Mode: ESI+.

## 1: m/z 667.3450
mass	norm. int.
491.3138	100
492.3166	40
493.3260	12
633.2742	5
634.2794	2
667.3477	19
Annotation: Mass differences fit C6H8O6 to 491.3138. No formula scored well. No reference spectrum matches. It comes off at 6.9 min.

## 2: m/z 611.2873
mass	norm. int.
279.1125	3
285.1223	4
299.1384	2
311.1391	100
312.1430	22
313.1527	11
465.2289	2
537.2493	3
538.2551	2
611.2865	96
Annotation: Likely formula C35H38N4O6 ([M+H]+, ion C35H39N4O6+). Class: Tetrapyrroles and derivatives. Estimated probability 0.91. It comes off at 6.9 min.
Ranked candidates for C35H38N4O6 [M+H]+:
  C=CC1=C(C)C(C=c2[nH]c(=Cc3[nH]c(C=C4NC(=O)C(C)=C4C=C)c(C)c3CCC(=O)OC)c(CCC(=O)OC)c2C)=NC1=O (0.30)
  C=CC1=C(C)C(=O)NC1=Cc1[nH]c(C=c2[nH]c(=CC3=NC(=O)C(C)=C3C=C)c(C)c2CCC(=O)OC)c(CCC(=O)OC)c1C (0.05)
  C=CC1=C(C)C(C=C2NC(=O)C(CCC(=O)OC)=C2C)=NC1=Cc1[nH]c(C=C2NC(=O)C(CCC(=O)OC)=C2C)c(C=C)c1C (0.05)
  something else (0.60)
Annotated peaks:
  311.1391 C18H19N2O3+
  611.2865 C35H39N4O6+ (precursor)

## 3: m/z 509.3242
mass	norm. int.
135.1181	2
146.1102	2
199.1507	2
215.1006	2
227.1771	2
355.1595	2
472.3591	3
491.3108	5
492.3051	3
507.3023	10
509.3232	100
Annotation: Best ion formula, uncertain: C30H46NaO5+. Another ion of the same compound would help confirm this. It comes off at 7.3 min.

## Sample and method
Organism or sample type: Acinonyx jubatus
Instrument: maXis
Study design: Fecal metabolomics of captive cheetahs during a diet change between meat diets, studied in relation to liver disease (necrosis). Feed, water and blank samples are included as controls. Samples were collected before, during and after the diet transition.
Sample: method: C18 positive ESI maXis; time: Day 7; material: feces; treatment: diet change to new meat diet; health: healthy
Project: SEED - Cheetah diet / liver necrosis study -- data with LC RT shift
Tags: cheetah, liver, diet, food, fecal, retention time shift
